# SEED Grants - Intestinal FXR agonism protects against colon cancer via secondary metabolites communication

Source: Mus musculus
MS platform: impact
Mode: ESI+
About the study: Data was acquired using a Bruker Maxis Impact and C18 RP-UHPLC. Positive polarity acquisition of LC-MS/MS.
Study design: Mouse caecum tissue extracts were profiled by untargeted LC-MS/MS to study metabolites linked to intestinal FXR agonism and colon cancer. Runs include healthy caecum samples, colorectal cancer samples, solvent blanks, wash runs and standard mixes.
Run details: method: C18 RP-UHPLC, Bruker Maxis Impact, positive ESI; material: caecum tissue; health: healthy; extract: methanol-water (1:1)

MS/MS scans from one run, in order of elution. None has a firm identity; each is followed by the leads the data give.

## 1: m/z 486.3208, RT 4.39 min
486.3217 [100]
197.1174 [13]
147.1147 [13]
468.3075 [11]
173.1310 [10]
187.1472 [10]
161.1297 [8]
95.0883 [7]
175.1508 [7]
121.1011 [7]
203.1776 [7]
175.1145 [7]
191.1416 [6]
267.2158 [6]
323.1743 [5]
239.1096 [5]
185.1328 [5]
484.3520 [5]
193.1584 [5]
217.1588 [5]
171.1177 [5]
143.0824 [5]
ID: The ion is C29H44NO5+.

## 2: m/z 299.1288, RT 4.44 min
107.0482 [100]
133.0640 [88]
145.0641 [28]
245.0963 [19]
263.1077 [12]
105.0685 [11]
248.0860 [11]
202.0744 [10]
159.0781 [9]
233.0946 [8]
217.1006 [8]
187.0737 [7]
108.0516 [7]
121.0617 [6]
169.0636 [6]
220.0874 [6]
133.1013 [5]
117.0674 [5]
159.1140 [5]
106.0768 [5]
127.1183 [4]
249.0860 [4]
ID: Likely Enterolactone, O=C1OCC(Cc2cccc(O)c2)C1Cc1cccc(O)c1 (C18H18O4, [M+H]+). Estimated probability 0.86.
Chance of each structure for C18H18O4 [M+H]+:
  0.86 Enterolactone, O=C1OCC(Cc2cccc(O)c2)C1Cc1cccc(O)c1
  0.14 other
Annotated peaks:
  107.0482: C7H7O+
  133.0640: C9H9O+
  133.1013: C10H13+
  145.0641: C10H9O+
  169.0636: C12H9O+
  217.1006: C17H13+ loss of CH6O4
  233.0946: C17H13O+ loss of CH6O3
  245.0963: C18H13O+ loss of 3 H2O

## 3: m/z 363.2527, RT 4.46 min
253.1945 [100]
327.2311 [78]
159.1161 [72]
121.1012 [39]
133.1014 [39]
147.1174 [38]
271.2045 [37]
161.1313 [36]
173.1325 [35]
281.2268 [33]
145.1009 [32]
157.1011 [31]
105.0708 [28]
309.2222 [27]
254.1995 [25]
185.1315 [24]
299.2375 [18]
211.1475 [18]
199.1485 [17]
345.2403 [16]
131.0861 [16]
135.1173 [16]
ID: Ion C22H35O4+, likely [M+H]+ of C22H34O4; structure open. Estimated probability 0.83.
Chance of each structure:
  0.12 Dinorhyocholic acid, CC(C(=O)O)C1CCC2C3C(O)C(O)C4CC(O)CCC4(C)C3CCC12C as [M+H-H2O]+
  0.09 CC1C(=O)OC2CC3C4CCC5CC(O)C(O)CC5(C)C4CCC3(C)C21 as [M+H]+
  0.08 CC(C(=O)O)C1CCC2C3CCC4CC(O)CCC4(C)C3C(=O)CC12C as [M+H]+
  0.07 Dinoravicholic acid, CC(C(=O)O)C1C(O)CC2C3C(O)CC4CC(O)CCC4(C)C3CCC21C as [M+H-H2O]+
  0.64 other
Annotated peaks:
  121.1012: C9H13+
  131.0861: C10H11+
  133.1014: C10H13+
  135.1173: C10H15+
  145.1009: C11H13+
  147.1174: C11H15+
  157.1011: C12H13+
  159.1161: C12H15+
  161.1313: C12H17+
  173.1325: C13H17+
  185.1315: C14H17+
  199.1485: C15H19+
  253.1945: C19H25+
  271.2045: C19H27O+ loss of C3H8O3
  327.2311: C22H31O2+ loss of 2 H2O

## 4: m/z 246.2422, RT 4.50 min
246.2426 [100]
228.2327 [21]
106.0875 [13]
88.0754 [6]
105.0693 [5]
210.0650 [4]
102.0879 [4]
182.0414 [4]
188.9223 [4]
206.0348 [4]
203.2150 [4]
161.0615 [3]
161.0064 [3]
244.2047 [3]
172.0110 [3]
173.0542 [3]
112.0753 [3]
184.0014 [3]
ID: Ion C14H32NO2+, likely [M+H]+ of C14H31NO2; structure open.

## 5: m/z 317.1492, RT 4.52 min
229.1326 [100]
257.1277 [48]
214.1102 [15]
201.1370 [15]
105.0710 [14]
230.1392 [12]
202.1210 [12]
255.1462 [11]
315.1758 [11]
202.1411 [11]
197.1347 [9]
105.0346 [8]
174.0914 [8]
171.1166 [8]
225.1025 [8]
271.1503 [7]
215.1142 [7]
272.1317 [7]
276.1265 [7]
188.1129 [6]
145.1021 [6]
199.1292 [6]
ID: Ion C17H21N2O4+, likely [M+H]+ of C17H20N2O4; structure open. Estimated probability 0.72.
Annotated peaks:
  171.1166: C13H15+
  174.0914: C11H12NO+
  214.1102: C13H14N2O+•
  225.1025: C14H13N2O+ loss of C3H8O3
  229.1326: C14H17N2O+ loss of C3H4O3
  257.1277: C15H17N2O2+ loss of C2H4O2

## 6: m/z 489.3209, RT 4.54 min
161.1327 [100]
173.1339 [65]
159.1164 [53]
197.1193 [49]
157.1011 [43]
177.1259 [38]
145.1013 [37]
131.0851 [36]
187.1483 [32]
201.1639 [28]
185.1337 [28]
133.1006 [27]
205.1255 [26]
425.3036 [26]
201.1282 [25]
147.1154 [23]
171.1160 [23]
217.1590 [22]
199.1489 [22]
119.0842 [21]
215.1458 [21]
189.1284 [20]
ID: Ion formula probably C29H45O6+.

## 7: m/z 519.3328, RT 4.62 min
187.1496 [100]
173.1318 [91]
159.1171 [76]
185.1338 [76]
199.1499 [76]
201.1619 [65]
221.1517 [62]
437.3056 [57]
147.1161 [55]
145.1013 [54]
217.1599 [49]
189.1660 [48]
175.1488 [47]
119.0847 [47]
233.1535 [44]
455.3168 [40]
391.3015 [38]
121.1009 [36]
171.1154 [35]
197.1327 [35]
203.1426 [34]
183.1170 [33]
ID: Ion formula probably C30H47O7+. A better scan would help confirm this.

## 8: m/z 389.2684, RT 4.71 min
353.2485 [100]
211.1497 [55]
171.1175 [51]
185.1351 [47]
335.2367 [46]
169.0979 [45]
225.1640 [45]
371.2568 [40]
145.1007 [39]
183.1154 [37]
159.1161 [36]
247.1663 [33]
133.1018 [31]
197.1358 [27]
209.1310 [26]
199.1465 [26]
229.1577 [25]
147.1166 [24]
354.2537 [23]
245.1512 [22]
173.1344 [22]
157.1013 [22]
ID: The ion is C24H37O4+. A better scan would help confirm this.

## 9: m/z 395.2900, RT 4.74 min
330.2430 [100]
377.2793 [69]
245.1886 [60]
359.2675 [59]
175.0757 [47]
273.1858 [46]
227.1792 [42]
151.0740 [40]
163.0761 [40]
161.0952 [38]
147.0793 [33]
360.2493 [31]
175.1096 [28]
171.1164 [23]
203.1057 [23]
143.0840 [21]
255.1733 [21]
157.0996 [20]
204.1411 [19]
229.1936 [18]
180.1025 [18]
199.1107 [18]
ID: Ion formula probably C22H39N2O4+. The call may need more than this one scan. Estimated probability 0.63.
Annotated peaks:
  147.0793: C10H11O+
  161.0952: C11H13O+
  171.1164: C13H15+
  175.0757: C11H11O2+
  180.1025: C10H14NO2+
  199.1107: C14H15O+
  203.1057: C13H15O2+
  229.1936: C17H25+
  245.1886: C17H25O+
  330.2430: C21H32NO2+ loss of CH7NO2
  359.2675: C22H35N2O2+ loss of 2 H2O
  377.2793: C22H37N2O3+ loss of H2O

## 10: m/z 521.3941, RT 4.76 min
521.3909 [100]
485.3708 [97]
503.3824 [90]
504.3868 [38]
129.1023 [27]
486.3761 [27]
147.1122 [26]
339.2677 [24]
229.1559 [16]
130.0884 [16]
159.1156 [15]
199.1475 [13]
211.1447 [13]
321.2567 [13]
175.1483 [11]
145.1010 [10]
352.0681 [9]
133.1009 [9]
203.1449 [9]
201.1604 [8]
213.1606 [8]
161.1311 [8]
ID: The ion is C30H53N2O5+.

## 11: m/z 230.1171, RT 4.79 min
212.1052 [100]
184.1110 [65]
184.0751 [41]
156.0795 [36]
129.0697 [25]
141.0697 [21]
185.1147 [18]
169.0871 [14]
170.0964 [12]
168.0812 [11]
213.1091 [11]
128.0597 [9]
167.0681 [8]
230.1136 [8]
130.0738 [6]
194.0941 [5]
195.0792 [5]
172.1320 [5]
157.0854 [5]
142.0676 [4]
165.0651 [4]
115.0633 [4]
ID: Neutral losses: H2O to 212.1052, CH2O2 to 184.1110, C2H6O to 184.0751, C2H4O2 to 170.0964. Low-mass fragments fit 170.0964 C12H12N+, 141.0697 C11H9+, 129.0697 C10H9+. Formula: undetermined. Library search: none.

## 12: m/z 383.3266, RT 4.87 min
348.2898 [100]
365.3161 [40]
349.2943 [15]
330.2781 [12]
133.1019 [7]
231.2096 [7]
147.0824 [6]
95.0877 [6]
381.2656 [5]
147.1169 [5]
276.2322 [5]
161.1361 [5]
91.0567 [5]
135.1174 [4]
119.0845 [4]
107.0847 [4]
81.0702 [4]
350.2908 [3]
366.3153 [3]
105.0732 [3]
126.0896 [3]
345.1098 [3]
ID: Ion C22H43N2O3+, likely [M+H]+ of C22H42N2O3; structure open. Estimated probability 0.82.
Annotated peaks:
  119.0845: C9H11+
  135.1174: C10H15+
  147.1169: C11H15+
  330.2781: C22H36NO+ loss of 2 H2O + NH3
  348.2898: C22H38NO2+ loss of H2O + NH3
  365.3161: C22H41N2O2+ loss of H2O

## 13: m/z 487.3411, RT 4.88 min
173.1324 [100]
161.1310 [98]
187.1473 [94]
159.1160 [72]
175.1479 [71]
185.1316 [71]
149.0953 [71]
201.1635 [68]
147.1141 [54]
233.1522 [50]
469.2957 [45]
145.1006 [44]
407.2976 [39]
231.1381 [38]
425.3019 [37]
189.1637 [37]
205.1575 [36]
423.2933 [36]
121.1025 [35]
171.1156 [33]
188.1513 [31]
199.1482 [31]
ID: Ion C30H47O5+, likely [M+H]+ of C30H46O5; structure open. Estimated probability 0.85.
Annotated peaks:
  145.1006: C11H13+
  149.0953: C10H13O+
  159.1160: C12H15+
  171.1156: C13H15+
  173.1324: C13H17+
  175.1479: C13H19+
  185.1316: C14H17+
  187.1473: C14H19+
  189.1637: C14H21+
  199.1482: C15H19+
  201.1635: C15H21+
  205.1575: C14H21O+
  231.1381: C15H19O2+
  233.1522: C15H21O2+

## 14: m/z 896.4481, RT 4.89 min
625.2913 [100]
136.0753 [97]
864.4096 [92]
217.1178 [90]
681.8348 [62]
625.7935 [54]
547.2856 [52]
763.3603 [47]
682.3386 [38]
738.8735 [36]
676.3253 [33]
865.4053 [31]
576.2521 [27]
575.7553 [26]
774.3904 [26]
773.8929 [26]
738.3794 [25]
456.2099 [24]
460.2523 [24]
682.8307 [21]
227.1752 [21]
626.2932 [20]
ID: Neutral losses: CH5N to 865.4053. Low-mass fragments fit 136.0753 C8H10NO+. Often a marker: 136.0753 (tyrosine immonium); isomers are possible. Formula: undetermined. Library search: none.

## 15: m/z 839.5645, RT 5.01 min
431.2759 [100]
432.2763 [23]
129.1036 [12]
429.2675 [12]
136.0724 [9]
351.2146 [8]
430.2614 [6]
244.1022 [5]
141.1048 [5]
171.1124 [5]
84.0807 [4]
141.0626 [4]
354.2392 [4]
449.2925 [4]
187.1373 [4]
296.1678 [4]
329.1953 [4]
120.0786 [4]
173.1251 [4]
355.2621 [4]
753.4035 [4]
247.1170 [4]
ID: Formula: undetermined. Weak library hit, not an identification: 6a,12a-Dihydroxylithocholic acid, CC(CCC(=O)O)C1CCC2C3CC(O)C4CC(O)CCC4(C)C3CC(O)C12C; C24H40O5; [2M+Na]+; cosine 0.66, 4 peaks.

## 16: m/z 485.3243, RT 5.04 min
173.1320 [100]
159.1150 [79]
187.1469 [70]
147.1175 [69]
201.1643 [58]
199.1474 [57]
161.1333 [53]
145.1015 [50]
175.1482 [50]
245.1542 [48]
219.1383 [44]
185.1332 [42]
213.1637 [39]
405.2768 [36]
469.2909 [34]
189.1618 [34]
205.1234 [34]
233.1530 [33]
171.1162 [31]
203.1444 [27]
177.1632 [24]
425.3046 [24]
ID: Ion formula probably C30H45O5+. A better scan would help confirm this. Estimated probability 0.86.
Annotated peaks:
  145.1015: C11H13+
  171.1162: C13H15+
  173.1320: C13H17+
  175.1482: C13H19+
  177.1632: C13H21+
  187.1469: C14H19+
  199.1474: C15H19+
  201.1643: C15H21+
  213.1637: C16H21+
  219.1383: C14H19O2+
  233.1530: C15H21O2+
  405.2768: C28H37O2+ loss of C2H8O3
  425.3046: C28H41O3+ loss of C2H4O2

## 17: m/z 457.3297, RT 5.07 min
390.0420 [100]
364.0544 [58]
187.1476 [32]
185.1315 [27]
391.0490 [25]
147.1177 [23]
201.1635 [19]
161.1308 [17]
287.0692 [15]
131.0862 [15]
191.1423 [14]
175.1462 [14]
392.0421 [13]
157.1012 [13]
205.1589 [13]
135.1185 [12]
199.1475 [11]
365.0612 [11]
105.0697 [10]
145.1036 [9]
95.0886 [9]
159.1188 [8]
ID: The ion is C29H45O4+. A better scan would help confirm this. Much of the strong signal is not assigned to this ion.

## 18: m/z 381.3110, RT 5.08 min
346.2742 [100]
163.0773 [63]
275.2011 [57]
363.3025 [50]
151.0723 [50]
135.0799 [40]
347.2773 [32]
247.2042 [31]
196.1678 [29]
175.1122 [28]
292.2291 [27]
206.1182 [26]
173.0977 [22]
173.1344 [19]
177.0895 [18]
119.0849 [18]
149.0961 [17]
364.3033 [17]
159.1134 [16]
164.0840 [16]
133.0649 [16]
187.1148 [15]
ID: The ion is C22H41N2O3+. A better scan would help confirm this.

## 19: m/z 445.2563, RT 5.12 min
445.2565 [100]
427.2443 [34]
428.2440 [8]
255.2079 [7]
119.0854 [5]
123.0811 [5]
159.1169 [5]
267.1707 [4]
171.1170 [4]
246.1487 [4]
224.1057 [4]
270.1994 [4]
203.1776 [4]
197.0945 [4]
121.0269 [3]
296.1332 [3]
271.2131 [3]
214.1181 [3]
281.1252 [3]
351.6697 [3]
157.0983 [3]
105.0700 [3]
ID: Ion formula probably C24H38NaO6+. Estimated probability 0.80.
Annotated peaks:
  105.0700: C8H9+
  119.0854: C9H11+
  123.0811: C8H11O+
  159.1169: C12H15+
  171.1170: C13H15+
  267.1707: C17H24NaO+
  427.2443: C24H36NaO5+ loss of H2O
  445.2565: C24H38NaO6+ precursor

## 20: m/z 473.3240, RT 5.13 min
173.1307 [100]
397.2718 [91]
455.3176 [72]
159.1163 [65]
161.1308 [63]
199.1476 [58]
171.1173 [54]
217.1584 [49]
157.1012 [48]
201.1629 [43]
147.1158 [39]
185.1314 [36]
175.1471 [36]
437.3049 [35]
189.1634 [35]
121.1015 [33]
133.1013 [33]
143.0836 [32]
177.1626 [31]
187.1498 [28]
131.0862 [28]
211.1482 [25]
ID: The ion is C29H45O5+. Estimated probability 1.00.
Annotated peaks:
  121.1015: C9H13+
  131.0862: C10H11+
  133.1013: C10H13+
  147.1158: C11H15+
  157.1012: C12H13+
  159.1163: C12H15+
  171.1173: C13H15+
  175.1471: C13H19+
  177.1626: C13H21+
  185.1314: C14H17+
  189.1634: C14H21+
  199.1476: C15H19+
  201.1629: C15H21+
  211.1482: C16H19+
  217.1584: C15H21O+
  397.2718: C26H37O3+ loss of C3H8O2
  437.3049: C29H41O3+ loss of 2 H2O

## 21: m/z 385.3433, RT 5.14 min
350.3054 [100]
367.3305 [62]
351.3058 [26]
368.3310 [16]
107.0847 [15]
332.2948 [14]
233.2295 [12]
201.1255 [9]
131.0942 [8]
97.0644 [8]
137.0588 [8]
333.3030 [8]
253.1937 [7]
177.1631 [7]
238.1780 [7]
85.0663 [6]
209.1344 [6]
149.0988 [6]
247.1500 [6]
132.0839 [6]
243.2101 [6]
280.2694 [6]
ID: The ion is C22H45N2O3+. A better scan would help confirm this. Estimated probability 0.92.
Annotated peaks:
  97.0644: C6H9O+
  107.0847: C8H11+
  137.0588: C8H9O2+
  177.1631: C13H21+
  332.2948: C22H38NO+ loss of 2 H2O + NH3
  350.3054: C22H40NO2+ loss of H2O + NH3
  367.3305: C22H43N2O2+ loss of H2O

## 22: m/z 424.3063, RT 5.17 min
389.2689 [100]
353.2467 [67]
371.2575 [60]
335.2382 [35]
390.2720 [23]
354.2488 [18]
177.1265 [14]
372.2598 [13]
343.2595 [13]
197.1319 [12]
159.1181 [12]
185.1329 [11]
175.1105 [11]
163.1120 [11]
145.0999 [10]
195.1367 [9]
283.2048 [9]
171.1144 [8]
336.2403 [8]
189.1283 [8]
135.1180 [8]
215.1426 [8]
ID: Ion C24H42NO5+, likely [M+NH4]+ of C24H38O5; structure open. Estimated probability 0.97.
Chance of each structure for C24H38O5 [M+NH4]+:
  0.15 CC(CCC(=O)O)C1CCC2C3C(O)C(=O)C4CC(O)CCC4(C)C3CCC12C
  0.04 CC(CCC(=O)O)C1CCC2C3OC(=O)CC4CC(O)CCC4(C)C3CCC12C
  0.04 2beta,3beta-Dihydroxy-6-oxo-5alpha-cholan-24-oic Acid, CC(CCC(=O)O)C1CCC2C3CC(=O)C4CC(O)C(O)CC4(C)C3CCC12C
  0.77 other
Annotated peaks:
  145.0999: C11H13+
  163.1120: C11H15O+
  175.1105: C12H15O+
  177.1265: C12H17O+
  185.1329: C14H17+
  195.1367: C12H19O2+
  197.1319: C15H17+
  215.1426: C15H19O+
  353.2467: C24H33O2+ loss of H9NO3
  371.2575: C24H35O3+ loss of 2 H2O + NH3
  389.2689: C24H37O4+ loss of H2O + NH3
